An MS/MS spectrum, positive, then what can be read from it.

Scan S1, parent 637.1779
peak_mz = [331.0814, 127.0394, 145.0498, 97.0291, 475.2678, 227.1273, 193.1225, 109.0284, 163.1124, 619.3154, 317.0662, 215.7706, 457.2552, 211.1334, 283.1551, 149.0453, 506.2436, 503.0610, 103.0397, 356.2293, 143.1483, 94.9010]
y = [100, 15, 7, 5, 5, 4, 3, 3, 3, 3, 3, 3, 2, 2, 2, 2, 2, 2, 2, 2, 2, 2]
assignment = ["C17H15O7+", "C6H7O3+", "C6H9O4+", "C5H5O2+", "", "C12H19O4+", "", "", "", "", "", "", "", "", "", "", "", "", "", "", "", ""]
Call: [M+H]+ of C29H32O16; a weak lead is viscumneoside IV, COc1cc(O)c2c(=O)c(OC3OC(COC(=O)CC(C)(O)CC(=O)O)C(O)C(O)C3O)c(-c3ccc(O)c(OC)c3)oc2c1 or something close to it. Confidence 0.51. RT 5.7 min.
Candidates for C29H32O16 [M+H]+, with the chance of each: viscumneoside IV, COc1cc(O)c2c(=O)c(OC3OC(COC(=O)CC(C)(O)CC(=O)O)C(O)C(O)C3O)c(-c3ccc(O)c(OC)c3)oc2c1 15%; COc1cc(O)c2c(=O)c(OC3OC(CO)C(O)C(OC(=O)CC(C)(O)CC(=O)O)C3O)c(-c3ccc(O)c(OC)c3)oc2c1 3%; none of these 82%

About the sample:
Species: Celosia argentea
Instrument: Orbitrap Fusion
Run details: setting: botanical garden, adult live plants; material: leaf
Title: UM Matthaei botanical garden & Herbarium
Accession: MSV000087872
